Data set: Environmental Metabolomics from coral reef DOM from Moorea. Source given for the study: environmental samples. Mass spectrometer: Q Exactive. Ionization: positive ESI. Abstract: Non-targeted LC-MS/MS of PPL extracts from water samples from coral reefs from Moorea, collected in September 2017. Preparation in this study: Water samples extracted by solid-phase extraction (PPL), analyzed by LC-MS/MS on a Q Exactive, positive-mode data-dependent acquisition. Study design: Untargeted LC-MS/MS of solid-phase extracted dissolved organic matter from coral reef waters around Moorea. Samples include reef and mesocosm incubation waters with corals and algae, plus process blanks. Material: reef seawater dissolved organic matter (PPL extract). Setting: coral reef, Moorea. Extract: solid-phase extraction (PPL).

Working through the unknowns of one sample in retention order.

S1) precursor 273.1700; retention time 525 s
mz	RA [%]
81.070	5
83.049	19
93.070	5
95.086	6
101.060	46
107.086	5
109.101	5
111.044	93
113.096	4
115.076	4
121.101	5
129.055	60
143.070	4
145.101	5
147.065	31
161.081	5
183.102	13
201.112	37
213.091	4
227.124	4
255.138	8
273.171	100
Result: Ion formula probably C14H25O5+.
Fragment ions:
  273.171 = precursor
  201.112 = C10H17O4+ (C4H8O lost)
  183.102 = C10H15O3+ (C4H10O2 lost)
  161.081 = C7H13O4+
  147.065 = C6H11O4+
  145.101 = C11H13+
  143.070 = C7H11O3+
  129.055 = C6H9O3+
  121.101 = C9H13+
  115.076 = C6H11O2+
  113.096 = C7H13O+
  111.044 = C6H7O2+
  109.101 = C8H13+
  107.086 = C8H11+
  101.060 = C5H9O2+
  95.086 = C7H11+
  93.070 = C7H9+
  83.049 = C5H7O+
  81.070 = C6H9+

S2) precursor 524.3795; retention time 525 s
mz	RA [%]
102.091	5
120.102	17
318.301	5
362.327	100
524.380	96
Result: Tentative formulas, best first: C26H54NO9+, score 0.81. Assuming C26H54NO9+: fragments: 362.327 C20H44NO4+, 318.301 C18H40NO3+. Losses from the precursor: C6H10O5 to 362.327.

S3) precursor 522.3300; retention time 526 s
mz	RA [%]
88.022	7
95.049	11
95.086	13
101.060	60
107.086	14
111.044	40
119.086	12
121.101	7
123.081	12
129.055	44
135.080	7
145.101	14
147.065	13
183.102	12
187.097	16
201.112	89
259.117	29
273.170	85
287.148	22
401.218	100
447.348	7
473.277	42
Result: Small ions: 147.065 C6H11O4+, 145.101 C11H13+, 135.080 C9H11O+, 129.055 C6H9O3+, 123.081 C8H11O+, 121.101 C9H13+, 119.086 C9H11+, 111.044 C6H7O2+, 107.086 C8H11+, 101.060 C5H9O2+, 95.086 C7H11+, 95.049 C6H7O+.

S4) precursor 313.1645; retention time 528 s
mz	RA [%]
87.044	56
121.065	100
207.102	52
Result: C16H25O6+; most likely C16H24O6 as [M+H]+. No structure assigned.
Ranked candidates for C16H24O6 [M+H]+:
  COc1ccc(CCC(=O)OCCOCCOCCO)cc1 (in silico) 0.16
  something else 0.84
Fragment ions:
  207.102 = C12H15O3+
  121.065 = C8H9O+
  87.044 = C4H7O2+

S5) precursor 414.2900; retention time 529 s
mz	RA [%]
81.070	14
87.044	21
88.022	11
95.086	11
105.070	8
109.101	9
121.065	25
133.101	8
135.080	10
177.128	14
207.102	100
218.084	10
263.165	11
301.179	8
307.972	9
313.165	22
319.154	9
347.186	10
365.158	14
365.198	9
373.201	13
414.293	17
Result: Small ions: 135.080 C9H11O+, 133.101 C10H13+, 121.065 C8H9O+, 109.101 C8H13+, 105.070 C8H9+, 95.086 C7H11+, 87.044 C4H7O2+, 81.070 C6H9+.

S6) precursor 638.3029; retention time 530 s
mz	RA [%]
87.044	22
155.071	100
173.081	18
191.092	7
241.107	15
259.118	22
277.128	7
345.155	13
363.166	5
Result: Likely CC(O)CC(=O)OC(C)CC(=O)OC(C)CC(=O)OC(C)CC(=O)OC(C)CC(=O)OC(C)CC(=O)OC(C)CC(=O)O (C28H44O15, [M+NH4]+). Class: Carboxylic acids and derivatives.
Ranked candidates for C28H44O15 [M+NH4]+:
  CC(O)CC(=O)OC(C)CC(=O)OC(C)CC(=O)OC(C)CC(=O)OC(C)CC(=O)OC(C)CC(=O)OC(C)CC(=O)O 0.75
  something else 0.25
Fragment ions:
  363.166 = C16H27O9+
  345.155 = C16H25O8+
  259.118 = C12H19O6+
  241.107 = C12H17O5+
  191.092 = C8H15O5+
  173.081 = C8H13O4+
  155.071 = C8H11O3+
  87.044 = C4H7O2+

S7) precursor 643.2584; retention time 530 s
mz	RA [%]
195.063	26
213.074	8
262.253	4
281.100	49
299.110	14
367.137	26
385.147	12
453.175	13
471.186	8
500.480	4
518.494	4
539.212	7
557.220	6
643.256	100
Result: Likely CC(O)CC(=O)OC(C)CC(=O)OC(C)CC(=O)OC(C)CC(=O)OC(C)CC(=O)OC(C)CC(=O)OC(C)CC(=O)O (C28H44O15, [M+Na]+).
Ranked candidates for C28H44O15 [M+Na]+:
  CC(O)CC(=O)OC(C)CC(=O)OC(C)CC(=O)OC(C)CC(=O)OC(C)CC(=O)OC(C)CC(=O)OC(C)CC(=O)O 0.79
  something else 0.21
Fragment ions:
  643.256 = precursor
  557.220 = C24H38NaO13+ (C4H6O2 lost)
  385.147 = C16H26NaO9+
  367.137 = C16H24NaO8+
  299.110 = C12H20NaO7+
  281.100 = C12H18NaO6+
  213.074 = C8H14NaO5+
  195.063 = C8H12NaO4+

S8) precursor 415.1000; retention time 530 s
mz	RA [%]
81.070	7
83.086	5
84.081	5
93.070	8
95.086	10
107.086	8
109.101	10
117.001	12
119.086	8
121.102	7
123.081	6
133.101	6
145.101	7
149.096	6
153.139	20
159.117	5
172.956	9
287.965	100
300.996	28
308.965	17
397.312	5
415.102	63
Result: Small ions: 159.117 C12H15+, 153.139 C9H17N2+, 149.096 C10H13O+, 145.101 C11H13+, 133.101 C10H13+, 123.081 C8H11O+, 121.102 C9H13+, 119.086 C9H11+, 109.101 C8H13+, 107.086 C8H11+, 95.086 C7H11+, 93.070 C7H9+, 84.081 C5H10N+, 83.086 C6H11+, 81.070 C6H9+.

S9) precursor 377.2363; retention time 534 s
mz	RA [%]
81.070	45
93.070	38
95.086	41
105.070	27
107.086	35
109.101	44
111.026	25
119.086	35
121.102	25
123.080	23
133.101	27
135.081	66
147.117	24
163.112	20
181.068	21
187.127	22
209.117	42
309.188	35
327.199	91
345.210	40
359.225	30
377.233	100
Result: Tentative formulas, best first: C19H37O5S+, score 0.60. If right, neutral C19H36O5S, [M+H]+. Assuming C19H37O5S+: fragments: 359.225 C19H35O4S+, 345.210 C18H33O4S+, 327.199 C18H31O3S+, 309.188 C18H29O2S+, 181.068 C10H13OS+, 163.112 C11H15O+, 147.117 C11H15+, 135.081 C9H11O+, 133.101 C10H13+, 123.080 C8H11O+, 121.102 C9H13+, 119.086 C9H11+, 111.026 C6H7S+, 109.101 C8H13+, 107.086 C8H11+, 105.070 C8H9+, 95.086 C7H11+, 93.070 C7H9+, 81.070 C6H9+. Losses from the precursor: CH4O to 345.210.

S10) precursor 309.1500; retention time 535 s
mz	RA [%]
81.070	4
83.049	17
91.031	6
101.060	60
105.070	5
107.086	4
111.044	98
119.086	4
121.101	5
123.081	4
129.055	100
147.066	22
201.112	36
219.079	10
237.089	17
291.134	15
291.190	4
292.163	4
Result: Small ions: 147.066 C6H11O4+, 129.055 C6H9O3+, 111.044 C6H7O2+, 101.060 C5H9O2+, 83.049 C5H7O+.

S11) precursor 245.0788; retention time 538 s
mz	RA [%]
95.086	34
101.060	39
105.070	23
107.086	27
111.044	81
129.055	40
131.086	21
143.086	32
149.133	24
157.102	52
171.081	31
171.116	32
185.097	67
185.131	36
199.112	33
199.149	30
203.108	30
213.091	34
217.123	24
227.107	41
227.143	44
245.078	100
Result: Ion formula probably C12H14NaO4+.
Fragment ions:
  245.078 = precursor
  171.081 = C12H11O+ (H3NaO3 lost)
  143.086 = C11H11+
  131.086 = C10H11+
  129.055 = C6H9O3+
  111.044 = C6H7O2+
  107.086 = C8H11+
  105.070 = C8H9+
  101.060 = C5H9O2+
  95.086 = C7H11+

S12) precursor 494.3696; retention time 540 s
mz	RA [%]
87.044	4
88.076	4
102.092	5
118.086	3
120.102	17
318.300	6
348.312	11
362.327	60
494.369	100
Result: Tentative formulas, best first: C25H52NO8+, score 0.84. Assuming C25H52NO8+: fragments: 362.327 C20H44NO4+, 348.312 C19H42NO4+, 318.300 C18H40NO3+, 87.044 C4H7O2+. Losses from the precursor: C5H8O4 to 362.327, C6H10O4 to 348.312.

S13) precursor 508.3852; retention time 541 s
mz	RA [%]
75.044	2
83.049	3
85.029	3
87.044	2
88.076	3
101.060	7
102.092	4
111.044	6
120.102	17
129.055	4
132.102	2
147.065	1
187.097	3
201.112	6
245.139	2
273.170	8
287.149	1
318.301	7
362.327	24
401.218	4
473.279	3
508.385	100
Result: Tentative formulas, best first: C26H54NO8+, score 0.80. Assuming C26H54NO8+: fragment formulas: 362.327 C20H44NO4+, 318.301 C18H40NO3+, 273.170 C14H25O5+, 245.139 C12H21O5+, 201.112 C10H17O4+, 187.097 C9H15O4+, 147.065 C6H11O4+, 129.055 C6H9O3+, 111.044 C6H7O2+, 101.060 C5H9O2+, 87.044 C4H7O2+, 85.029 C4H5O2+, 83.049 C5H7O+, 75.044 C3H7O2+. Losses from the precursor: C6H10O4 to 362.327.

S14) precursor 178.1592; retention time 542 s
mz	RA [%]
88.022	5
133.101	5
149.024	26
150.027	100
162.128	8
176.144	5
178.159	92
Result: Composition C12H20N+; not identified further. Much of the strong signal is not assigned to this ion.

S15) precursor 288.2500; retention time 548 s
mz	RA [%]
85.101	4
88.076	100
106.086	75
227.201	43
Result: Small ions: 88.076 C4H10NO+.

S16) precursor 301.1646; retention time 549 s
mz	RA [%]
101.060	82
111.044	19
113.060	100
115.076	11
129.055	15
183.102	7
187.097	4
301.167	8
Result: Ion formula probably C15H25O6+.
Fragment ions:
  301.167 = precursor
  187.097 = C9H15O4+
  183.102 = C10H15O3+
  129.055 = C6H9O3+
  115.076 = C6H11O2+
  113.060 = C6H9O2+
  111.044 = C6H7O2+
  101.060 = C5H9O2+

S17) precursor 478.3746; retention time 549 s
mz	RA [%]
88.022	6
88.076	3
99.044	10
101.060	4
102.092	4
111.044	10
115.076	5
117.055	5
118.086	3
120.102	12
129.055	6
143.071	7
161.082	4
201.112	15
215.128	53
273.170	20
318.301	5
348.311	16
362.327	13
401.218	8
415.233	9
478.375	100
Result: Ion formula probably C25H52NO7+.
Fragment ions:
  478.375 = precursor
  362.327 = C20H44NO4+
  348.311 = C19H42NO4+
  318.301 = C18H40NO3+
  215.128 = C11H19O4+
  201.112 = C10H17O4+
  161.082 = C7H13O4+
  143.071 = C7H11O3+
  129.055 = C6H9O3+
  120.102 = C5H14NO2+
  118.086 = C5H12NO2+
  117.055 = C5H9O3+
  115.076 = C6H11O2+
  111.044 = C6H7O2+
  102.092 = C5H12NO+
  101.060 = C5H9O2+
  99.044 = C5H7O2+
  88.076 = C4H10NO+

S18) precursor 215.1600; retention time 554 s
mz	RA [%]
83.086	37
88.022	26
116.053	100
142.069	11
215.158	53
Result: C11H23N2S+; most likely C11H22N2S as [M+H]+. No structure assigned.
Fragment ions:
  215.158 = precursor
  142.069 = C7H12NS+ (C4H11N lost)
  116.053 = C5H10NS+ (C6H13N lost)
  88.022 = C3H6NS+
  83.086 = C6H11+

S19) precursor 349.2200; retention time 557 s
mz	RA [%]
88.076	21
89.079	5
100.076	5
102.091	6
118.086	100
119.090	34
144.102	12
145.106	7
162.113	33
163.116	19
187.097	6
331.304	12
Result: Small ions: 162.113 C7H16NO3+, 144.102 C7H14NO2+, 118.086 C5H12NO2+, 102.091 C5H12NO+, 88.076 C4H10NO+.

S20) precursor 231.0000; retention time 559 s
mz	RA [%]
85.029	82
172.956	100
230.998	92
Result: C10H9Cl2O2+; most likely C10H8Cl2O2 as [M+H]+. No structure assigned.
Ranked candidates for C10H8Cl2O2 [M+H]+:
  1-(2,4-dichlorophenyl)butane-1,3-dione, CC(=O)CC(=O)c1ccc(Cl)cc1Cl 0.06
  1-(2,6-dichlorophenyl)butane-1,3-dione, CC(=O)CC(=O)c1c(Cl)cccc1Cl 0.05
  something else 0.89
Fragment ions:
  230.998 = precursor
  172.956 = C7H3Cl2O+ (C3H6O lost)
  85.029 = C4H5O2+

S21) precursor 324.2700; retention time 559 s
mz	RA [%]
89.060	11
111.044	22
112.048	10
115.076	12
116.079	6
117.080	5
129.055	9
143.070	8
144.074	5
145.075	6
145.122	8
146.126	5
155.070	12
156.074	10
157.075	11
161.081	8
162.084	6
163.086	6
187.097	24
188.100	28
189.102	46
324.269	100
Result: Small ions: 115.076 C6H11O2+, 111.044 C6H7O2+, 89.060 C4H9O2+. Commonly read as 89.060 (polyethylene glycol unit), though other structures fit.

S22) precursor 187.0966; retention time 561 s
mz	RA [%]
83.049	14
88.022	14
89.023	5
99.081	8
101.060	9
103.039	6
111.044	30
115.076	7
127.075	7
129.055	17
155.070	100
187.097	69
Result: C9H15O4+; most likely C9H14O4 as [M+H]+. No structure assigned.
Fragment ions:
  187.097 = precursor
  155.070 = C8H11O3+ (CH4O lost)
  129.055 = C6H9O3+ (C3H6O lost)
  127.075 = C7H11O2+ (C2H4O2 lost)
  115.076 = C6H11O2+ (C3H4O2 lost)
  111.044 = C6H7O2+ (C3H8O2 lost)
  103.039 = C4H7O3+ (C5H8O lost)
  101.060 = C5H9O2+ (C4H6O2 lost)
  99.081 = C6H11O+ (C3H4O3 lost)
  83.049 = C5H7O+
